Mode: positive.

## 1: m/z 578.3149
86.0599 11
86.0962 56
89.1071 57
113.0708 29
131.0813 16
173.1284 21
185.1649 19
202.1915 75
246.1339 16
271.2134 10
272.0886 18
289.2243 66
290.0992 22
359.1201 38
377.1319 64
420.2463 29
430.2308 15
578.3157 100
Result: [M+H]+ of C23H43N7O10; a weak lead is CC(C)CC(NC(=O)C(CO)NC(=O)C(NC(=O)C(N)CCCN(O)C=O)C(O)C(=O)O)C(=O)NCCCCN or something close to it. Class: Carboxylic acids and derivatives. (p = 0.50). Retention time: 1.4 min.
Ranked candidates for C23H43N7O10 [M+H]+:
  CC(C)CC(NC(=O)C(CO)NC(=O)C(NC(=O)C(N)CCCN(O)C=O)C(O)C(=O)O)C(=O)NCCCCN (0.24)
  other (0.76)
Peak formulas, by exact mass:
  578.3157: C23H44N7O10+ precursor
  430.2308: C18H32N5O7+ loss of C5H12N2O3
  420.2463: C17H34N5O7+ loss of C6H10N2O3
  359.1201: C13H19N4O8+
  289.2243: C13H29N4O3+
  271.2134: C13H27N4O2+
  246.1339: C11H20NO5+
  202.1915: C10H24N3O+
  185.1649: C10H21N2O+
  173.1284: C8H17N2O2+
  131.0813: C5H11N2O2+
  113.0708: C5H9N2O+
  89.1071: C4H13N2+
  86.0962: C5H12N+
  86.0599: C4H8NO+

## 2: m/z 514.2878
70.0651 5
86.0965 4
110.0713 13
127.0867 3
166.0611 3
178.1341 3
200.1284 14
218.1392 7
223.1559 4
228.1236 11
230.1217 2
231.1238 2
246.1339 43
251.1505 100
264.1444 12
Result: Ion formula probably C23H40N5O8+. (p = 0.51). Retention time: 1.4 min.
Peak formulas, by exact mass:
  264.1444: C11H22NO6+
  251.1505: C12H19N4O2+
  246.1339: C11H20NO5+
  223.1559: C11H19N4O+
  200.1284: C10H18NO3+
  110.0713: C5H8N3+
  86.0965: C5H12N+
  70.0651: C4H8N+

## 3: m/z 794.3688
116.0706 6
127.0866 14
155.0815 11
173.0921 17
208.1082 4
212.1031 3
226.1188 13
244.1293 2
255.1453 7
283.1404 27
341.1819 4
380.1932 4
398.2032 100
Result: Low-mass fragments fit 173.0921 C7H13N2O3+, 155.0815 C7H11N2O2+, 127.0866 C6H11N2O+, 116.0706 C5H10NO2+. No confident formula. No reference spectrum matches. Retention time: 1.6 min.

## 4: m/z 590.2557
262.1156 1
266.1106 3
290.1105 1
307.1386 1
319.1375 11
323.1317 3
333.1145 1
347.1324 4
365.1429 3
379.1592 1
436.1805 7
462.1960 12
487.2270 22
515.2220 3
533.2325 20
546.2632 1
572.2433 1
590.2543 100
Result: C24H37N7NaO9+; most likely C24H37N7O9 as [M+Na]+. No structure assigned. (p = 0.84). Retention time: 1.5 min.
Peak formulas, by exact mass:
  590.2543: C24H37N7NaO9+ precursor
  572.2433: C24H35N7NaO8+ loss of H2O
  546.2632: C23H37N7NaO7+ loss of CO2
  533.2325: C22H34N6NaO8+ loss of C2H3NO
  515.2220: C22H32N6NaO7+ loss of C2H5NO2
  487.2270: C21H32N6NaO6+ loss of C3H5NO3
  379.1592: C15H24N4NaO6+

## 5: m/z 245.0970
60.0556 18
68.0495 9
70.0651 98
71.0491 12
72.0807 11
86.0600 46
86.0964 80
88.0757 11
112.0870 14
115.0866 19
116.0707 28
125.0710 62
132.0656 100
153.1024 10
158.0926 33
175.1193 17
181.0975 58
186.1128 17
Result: C10H17N2O3S+; most likely C10H16N2O3S as [M+H]+. No structure assigned. (p = 0.78). Retention time: 1.5 min.
Peak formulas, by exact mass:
  186.1128: C9H16NO3+ loss of CHNS
  181.0975: C9H13N2O2+ loss of CH4OS
  153.1024: C8H13N2O+ loss of C2H4O2S
  132.0656: C5H10NO3+ loss of C5H7NS
  125.0710: C6H9N2O+ loss of C4H8O2S
  116.0707: C5H10NO2+ loss of C5H7NOS
  115.0866: C5H11N2O+ loss of C5H6O2S
  88.0757: C4H10NO+ loss of C6H7NO2S
  86.0964: C5H12N+ loss of C5H5NO3S
  86.0600: C4H8NO+ loss of C6H9NO2S
  72.0807: C4H10N+ loss of C6H7NO3S
  71.0491: C4H7O+ loss of C6H10N2O2S
  70.0651: C4H8N+ loss of C6H9NO3S
  68.0495: C4H6N+ loss of C6H11NO3S

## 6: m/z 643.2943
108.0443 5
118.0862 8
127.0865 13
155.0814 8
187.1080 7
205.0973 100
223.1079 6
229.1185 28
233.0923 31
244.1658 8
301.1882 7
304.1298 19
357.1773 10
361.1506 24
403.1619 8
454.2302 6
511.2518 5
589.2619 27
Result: Neutral losses: 3 H2O to 589.2619. Low-mass fragments fit 155.0814 C7H11N2O2+, 127.0865 C6H11N2O+, 118.0862 C5H12NO2+, 108.0443 C6H6NO+. No confident formula. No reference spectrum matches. Retention time: 1.6 min.

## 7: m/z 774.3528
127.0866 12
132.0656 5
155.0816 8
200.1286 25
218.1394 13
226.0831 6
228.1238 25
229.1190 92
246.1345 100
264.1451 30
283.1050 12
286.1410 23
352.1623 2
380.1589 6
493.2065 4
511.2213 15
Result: Low-mass fragments fit 155.0816 C7H11N2O2+, 127.0866 C6H11N2O+. No confident formula. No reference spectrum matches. Retention time: 1.5 min.

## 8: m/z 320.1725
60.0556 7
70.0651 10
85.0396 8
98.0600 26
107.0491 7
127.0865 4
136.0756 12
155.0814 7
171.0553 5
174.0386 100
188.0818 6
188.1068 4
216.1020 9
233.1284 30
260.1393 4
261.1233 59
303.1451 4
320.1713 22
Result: The ion is C15H22N5O3+. (p = 0.94). Retention time: 1.4 min.
Peak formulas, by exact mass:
  320.1713: C15H22N5O3+ precursor
  303.1451: C15H19N4O3+ loss of NH3
  261.1233: C14H17N2O3+ loss of CH5N3
  260.1393: C14H18N3O2+ loss of CH4N2O
  233.1284: C13H17N2O2+ loss of C2H5N3O
  216.1020: C13H14NO2+ loss of C2H8N4O
  188.0818: C10H10N3O+ loss of C5H12N2O2
  171.0553: C10H7N2O+ loss of C5H15N3O2
  155.0814: C7H11N2O2+ loss of C8H11N3O
  136.0756: C8H10NO+ loss of C7H12N4O2
  127.0865: C6H11N2O+ loss of C9H11N3O2
  107.0491: C7H7O+
  98.0600: C5H8NO+
  85.0396: C3H5N2O+
  70.0651: C4H8N+

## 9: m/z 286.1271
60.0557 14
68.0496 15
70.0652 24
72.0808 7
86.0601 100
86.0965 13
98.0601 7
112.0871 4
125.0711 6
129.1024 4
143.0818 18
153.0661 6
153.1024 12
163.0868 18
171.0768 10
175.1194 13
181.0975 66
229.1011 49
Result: The ion is C11H21NNaO6+. A better scan would help confirm this. Retention time: 1.5 min.

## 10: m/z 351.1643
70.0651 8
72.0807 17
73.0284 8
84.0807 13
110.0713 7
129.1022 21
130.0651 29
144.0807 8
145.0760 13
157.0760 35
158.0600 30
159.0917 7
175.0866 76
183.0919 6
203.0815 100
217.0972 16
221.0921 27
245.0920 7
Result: C14H24N4NaO5+; most likely C14H24N4O5 as [M+Na]+. No structure assigned. A better scan would help confirm this. (p = 0.86). Retention time: 1.6 min.
Ranked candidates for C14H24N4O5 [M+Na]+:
  CC(C)C(NC(=O)C1CCCN1C(=O)CN)C(=O)NCC(=O)O (in silico) (0.15)
  CC(C)C(NC(=O)CNC(=O)C1CCCN1)C(=O)NCC(=O)O (in silico) (0.03)
  other (0.82)
Peak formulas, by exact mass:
  245.0920: C13H13N2O3+ loss of CH11N2NaO2
  221.0921: C11H13N2O3+ loss of C3H11N2NaO2
  217.0972: C12H13N2O2+ loss of C2H11N2NaO3
  203.0815: C11H11N2O2+ loss of C3H13N2NaO3
  183.0919: C12H11N2+ loss of C2H13N2NaO5
  175.0866: C10H11N2O+ loss of C4H13N2NaO4
  159.0917: C10H11N2+ loss of C4H13N2NaO5
  158.0600: C10H8NO+ loss of C4H16N3NaO4
  157.0760: C10H9N2+ loss of C4H15N2NaO5
  145.0760: C9H9N2+
  144.0807: C10H10N+
  130.0651: C9H8N+
  129.1022: C6H13N2O+
  110.0713: C5H8N3+
  84.0807: C5H10N+
  73.0284: C3H5O2+
  72.0807: C4H10N+
  70.0651: C4H8N+

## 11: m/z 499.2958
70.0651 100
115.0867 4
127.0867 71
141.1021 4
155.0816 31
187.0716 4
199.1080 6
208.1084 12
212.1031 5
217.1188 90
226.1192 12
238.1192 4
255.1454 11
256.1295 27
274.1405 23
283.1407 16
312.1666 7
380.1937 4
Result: Low-mass fragments fit 155.0816 C7H11N2O2+, 127.0867 C6H11N2O+, 70.0651 C4H8N+. Possible markers: 70.0651 (proline immonium). Ranked ion formulas (unconfirmed): C24H43N4O5S+ (score 0.32, explains 94%). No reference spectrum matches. Retention time: 1.6 min.

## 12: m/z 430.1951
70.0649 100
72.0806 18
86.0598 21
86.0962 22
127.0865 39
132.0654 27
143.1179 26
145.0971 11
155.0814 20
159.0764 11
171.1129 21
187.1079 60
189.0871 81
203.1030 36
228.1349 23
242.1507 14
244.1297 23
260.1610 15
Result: C17H28N5O8+; most likely C17H27N5O8 as [M+H]+. No structure assigned. A better scan would help confirm this. (p = 0.88). Retention time: 1.4 min.
Ranked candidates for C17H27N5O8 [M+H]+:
  CC(NC(=O)C1CCCN1C(=O)CNC(=O)C(C)NC(=O)C(N)CC(=O)O)C(=O)O (in silico) (0.12)
  other (0.88)
Peak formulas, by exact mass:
  260.1610: C11H22N3O4+ loss of C6H6N2O4
  244.1297: C10H18N3O4+ loss of C7H10N2O4
  242.1507: C11H20N3O3+ loss of C6H8N2O5
  228.1349: C10H18N3O3+
  203.1030: C8H15N2O4+
  189.0871: C7H13N2O4+
  187.1079: C8H15N2O3+
  171.1129: C8H15N2O2+
  159.0764: C6H11N2O3+
  155.0814: C7H11N2O2+
  145.0971: C6H13N2O2+
  143.1179: C7H15N2O+
  132.0654: C5H10NO3+
  127.0865: C6H11N2O+
  86.0962: C5H12N+
  86.0598: C4H8NO+
  72.0806: C4H10N+
  70.0649: C4H8N+

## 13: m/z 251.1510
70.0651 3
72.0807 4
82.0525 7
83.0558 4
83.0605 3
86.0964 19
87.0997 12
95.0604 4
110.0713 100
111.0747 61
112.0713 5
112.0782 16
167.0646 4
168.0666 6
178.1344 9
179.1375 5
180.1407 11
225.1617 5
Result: Ion formula probably C12H19N4O2+. (p = 0.82). Retention time: 1.4 min.
Peak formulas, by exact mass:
  178.1344: C10H16N3+ loss of C2H3NO2
  110.0713: C5H8N3+ loss of C7H11NO2
  95.0604: C5H7N2+ loss of C7H12N2O2
  86.0964: C5H12N+ loss of C7H7N3O2
  72.0807: C4H10N+ loss of C8H9N3O2

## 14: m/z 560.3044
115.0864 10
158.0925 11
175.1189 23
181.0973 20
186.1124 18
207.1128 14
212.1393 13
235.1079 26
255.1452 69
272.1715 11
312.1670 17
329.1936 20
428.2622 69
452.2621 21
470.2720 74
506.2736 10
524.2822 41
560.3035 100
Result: Neutral losses: 2 H2O to 524.2822, 3 H2O to 506.2736, C5H8O4 to 428.2622. Low-mass fragments fit 158.0925 C6H12N3O2+, 115.0864 C5H11N2O+. No confident formula. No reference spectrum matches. Retention time: 1.5 min.

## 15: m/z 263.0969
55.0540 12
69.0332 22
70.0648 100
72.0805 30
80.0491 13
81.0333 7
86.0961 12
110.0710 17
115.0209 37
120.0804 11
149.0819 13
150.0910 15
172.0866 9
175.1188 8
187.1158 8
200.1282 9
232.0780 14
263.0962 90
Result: [M+H]+ of C12H14N4OS: Thiochrome, CC1=C(CCO)SC2=Nc3nc(C)ncc3CN21. A better scan would help confirm this. (p = 0.91). Retention time: 1.5 min.
Ranked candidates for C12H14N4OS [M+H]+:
  Thiochrome, CC1=C(CCO)SC2=Nc3nc(C)ncc3CN21 (0.91)
  other (0.09)
Peak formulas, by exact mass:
  263.0962: C12H15N4OS+ precursor
  232.0780: C11H12N4S+•
  172.0866: C10H10N3+ loss of C2H5NOS
  150.0910: C9H12NO+ loss of C3H3N3S
  149.0819: C7H9N4+ loss of C5H6OS
  120.0804: C8H10N+ loss of C4H5N3OS
  115.0209: C5H7OS+ loss of C7H8N4
  110.0710: C5H8N3+ loss of C7H7NOS
  81.0333: C5H5O+ loss of C7H10N4S
  80.0491: C5H6N+ loss of C7H9N3OS
  72.0805: C4H10N+ loss of C8H5N3OS
  70.0648: C4H8N+ loss of C8H7N3OS
  69.0332: C4H5O+ loss of C8H10N4S
  55.0540: C4H7+

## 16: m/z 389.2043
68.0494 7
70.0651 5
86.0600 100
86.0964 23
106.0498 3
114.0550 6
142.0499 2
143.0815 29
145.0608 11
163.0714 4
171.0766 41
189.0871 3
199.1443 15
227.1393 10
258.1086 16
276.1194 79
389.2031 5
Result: Ion formula probably C16H29N4O7+. (p = 0.51). Retention time: 1.4 min.
Peak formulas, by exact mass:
  389.2031: C16H29N4O7+ precursor
  276.1194: C10H18N3O6+ loss of C6H11NO
  258.1086: C10H16N3O5+ loss of C6H13NO2
  227.1393: C11H19N2O3+ loss of C5H10N2O4
  199.1443: C10H19N2O2+ loss of C6H10N2O5
  171.0766: C7H11N2O3+
  163.0714: C5H11N2O4+
  145.0608: C5H9N2O3+
  143.0815: C6H11N2O2+
  114.0550: C5H8NO2+
  86.0964: C5H12N+
  86.0600: C4H8NO+
  70.0651: C4H8N+
  68.0494: C4H6N+

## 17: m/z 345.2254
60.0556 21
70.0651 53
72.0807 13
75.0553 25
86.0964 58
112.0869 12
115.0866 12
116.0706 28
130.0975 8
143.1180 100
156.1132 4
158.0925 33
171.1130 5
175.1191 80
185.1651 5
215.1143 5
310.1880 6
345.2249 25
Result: [M+H]+ of C14H28N6O4; a weak lead is Gly-Ile-Arg, CCC(C)C(NC(=O)CN)C(=O)NC(CCCN=C(N)N)C(=O)O or something close to it. Class: Polypeptides. (p = 0.52). Retention time: 1.5 min.
Peak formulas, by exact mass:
  345.2249: C14H29N6O4+ precursor
  310.1880: C14H24N5O3+ loss of H2O + NH3
  215.1143: C8H15N4O3+ loss of C6H14N2O
  185.1651: C10H21N2O+ loss of C4H8N4O3
  175.1191: C6H15N4O2+ loss of C8H14N2O2
  171.1130: C8H15N2O2+ loss of C6H14N4O2
  158.0925: C6H12N3O2+ loss of C8H17N3O2
  156.1132: C7H14N3O+ loss of C7H15N3O3
  143.1180: C7H15N2O+
  130.0975: C5H12N3O+
  116.0706: C5H10NO2+
  115.0866: C5H11N2O+
  112.0869: C5H10N3+
  86.0964: C5H12N+
  75.0553: C2H7N2O+
  72.0807: C4H10N+
  70.0651: C4H8N+

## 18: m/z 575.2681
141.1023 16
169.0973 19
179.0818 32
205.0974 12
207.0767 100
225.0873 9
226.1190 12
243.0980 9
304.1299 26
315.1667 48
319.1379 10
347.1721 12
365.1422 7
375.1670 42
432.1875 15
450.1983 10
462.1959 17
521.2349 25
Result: Neutral losses: 3 H2O to 521.2349. Low-mass fragments fit 169.0973 C8H13N2O2+, 141.1023 C7H13N2O+. No confident formula. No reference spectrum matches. Retention time: 1.5 min.

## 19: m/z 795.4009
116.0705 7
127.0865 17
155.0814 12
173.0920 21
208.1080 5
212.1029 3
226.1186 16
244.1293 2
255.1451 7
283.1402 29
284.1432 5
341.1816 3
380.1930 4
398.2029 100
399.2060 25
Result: [2M+H]+ of C17H27N5O6; a weak lead is CC(NC(=O)C1CCCN1C(=O)CN)C(=O)NCC(=O)N1CCCC1C(=O)O or something close to it. This ion alone may not settle the call. (p = 0.70). Retention time: 1.6 min.
Peak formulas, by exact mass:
  283.1402: C12H19N4O4+
  255.1451: C11H19N4O3+
  226.1186: C10H16N3O3+
  208.1080: C10H14N3O2+
  173.0920: C7H13N2O3+
  155.0814: C7H11N2O2+
  127.0865: C6H11N2O+
  116.0705: C5H10NO2+

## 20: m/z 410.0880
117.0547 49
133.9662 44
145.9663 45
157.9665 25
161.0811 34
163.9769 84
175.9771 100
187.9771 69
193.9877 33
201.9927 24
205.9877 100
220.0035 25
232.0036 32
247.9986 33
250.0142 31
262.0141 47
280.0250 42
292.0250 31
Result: Reads as iron adduct ion (FeC14H26O10+). (p = 0.69). Retention time: 1.4 min.

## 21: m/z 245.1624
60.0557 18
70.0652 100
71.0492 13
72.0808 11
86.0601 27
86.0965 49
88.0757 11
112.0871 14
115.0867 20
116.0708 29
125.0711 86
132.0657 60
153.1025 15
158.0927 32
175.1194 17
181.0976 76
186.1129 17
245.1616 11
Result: C10H21N4O3+; most likely C10H20N4O3 as [M+H]+. No structure assigned. (p = 0.79). Retention time: 1.5 min.
Peak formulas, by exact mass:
  245.1616: C10H21N4O3+ precursor
  186.1129: C9H16NO3+ loss of CH5N3
  181.0976: C9H13N2O2+ loss of CH8N2O
  175.1194: C6H15N4O2+ loss of C4H6O
  158.0927: C6H12N3O2+ loss of C4H9NO
  153.1025: C8H13N2O+ loss of C2H8N2O2
  132.0657: C5H10NO3+ loss of C5H11N3
  125.0711: C6H9N2O+ loss of C4H12N2O2
  116.0708: C5H10NO2+ loss of C5H11N3O
  115.0867: C5H11N2O+ loss of C5H10N2O2
  112.0871: C5H10N3+ loss of C5H11NO3
  88.0757: C4H10NO+ loss of C6H11N3O2
  86.0965: C5H12N+ loss of C5H9N3O3
  86.0601: C4H8NO+ loss of C6H13N3O2
  72.0808: C4H10N+ loss of C6H11N3O3
  71.0492: C4H7O+ loss of C6H14N4O2
  70.0652: C4H8N+ loss of C6H13N3O3

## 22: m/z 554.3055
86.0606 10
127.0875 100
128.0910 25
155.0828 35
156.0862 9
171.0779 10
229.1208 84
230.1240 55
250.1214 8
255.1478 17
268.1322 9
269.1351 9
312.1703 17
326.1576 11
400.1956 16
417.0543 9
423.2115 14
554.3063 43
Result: [M+H]+ of C23H39N9O7; a weak lead is CC(NC(=O)C1CCCN1C(=O)CN)C(=O)NCC(=O)N1CCCC1C(=O)NC(CCCN=C(N)N)C(=O)O or something close to it. Class: Polypeptides. (p = 0.50). Retention time: 1.5 min.
Ranked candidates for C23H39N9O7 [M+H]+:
  CC(NC(=O)C1CCCN1C(=O)CN)C(=O)NCC(=O)N1CCCC1C(=O)NC(CCCN=C(N)N)C(=O)O (0.15)
  other (0.85)
Peak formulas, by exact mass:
  554.3063: C23H40N9O7+ precursor
  326.1576: C12H20N7O4+
  312.1703: C18H22N3O2+
  255.1478: C14H17N5+•
  230.1240: C8H16N5O3+
  229.1208: C13H15N3O+•
  127.0875: C6H11N2O+
  86.0606: C4H8NO+

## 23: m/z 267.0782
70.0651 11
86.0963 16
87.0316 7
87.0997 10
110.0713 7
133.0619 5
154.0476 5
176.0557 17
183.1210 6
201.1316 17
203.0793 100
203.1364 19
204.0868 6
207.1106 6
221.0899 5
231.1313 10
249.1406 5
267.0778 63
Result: Low-mass fragments fit 86.0963 C5H12N+, 70.0651 C4H8N+. Possible markers: 86.0963 (leucine or isoleucine immonium). No confident formula. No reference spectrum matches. Retention time: 1.5 min.

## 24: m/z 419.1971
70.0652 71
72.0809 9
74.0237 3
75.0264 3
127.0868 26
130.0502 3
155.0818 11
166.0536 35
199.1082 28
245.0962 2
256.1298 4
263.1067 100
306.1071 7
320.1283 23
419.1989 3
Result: Low-mass fragments fit 155.0818 C7H11N2O2+, 127.0868 C6H11N2O+, 72.0809 C4H10N+, 70.0652 C4H8N+. Possible markers: 70.0652 (proline immonium). No confident formula. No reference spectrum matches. Retention time: 1.6 min.

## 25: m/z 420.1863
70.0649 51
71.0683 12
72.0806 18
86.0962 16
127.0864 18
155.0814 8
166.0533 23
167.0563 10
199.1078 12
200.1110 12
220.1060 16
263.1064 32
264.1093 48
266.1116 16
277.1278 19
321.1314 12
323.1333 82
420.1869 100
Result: [M+Na]+ of C17H27N5O6; a weak lead is CC(NC(=O)C1CCCN1C(=O)CN)C(=O)NCC(=O)N1CCCC1C(=O)O or something close to it. This ion alone may not settle the call. (p = 0.59). Retention time: 1.5 min.
Peak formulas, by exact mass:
  420.1869: C17H27N5NaO6+ precursor
  323.1333: C12H20N4NaO5+ loss of C5H7NO
  277.1278: C11H18N4NaO3+ loss of C6H9NO3
  266.1116: C10H17N3NaO4+ loss of C7H10N2O2
  264.1093: C11H14N5O3+ loss of C6H13NaO3
  263.1064: C16H13N3O+•
  220.1060: C9H15N3NaO2+
  200.1110: C5H15N5NaO2+
  199.1078: C9H15N2O3+
  166.0533: C11H6N2+•
  155.0814: C7H11N2O2+
  127.0864: C6H11N2O+
  86.0962: C5H12N+
  72.0806: C4H10N+
  70.0649: C4H8N+

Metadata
Organism: Burkholderia
MS platform: Orbitrap ID-X
Preparation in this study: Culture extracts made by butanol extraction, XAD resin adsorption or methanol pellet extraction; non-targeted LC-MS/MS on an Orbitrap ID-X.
Sample: method: Orbitrap ID-X LC-MS/MS; extract: butanol; medium: 2S4G
Title: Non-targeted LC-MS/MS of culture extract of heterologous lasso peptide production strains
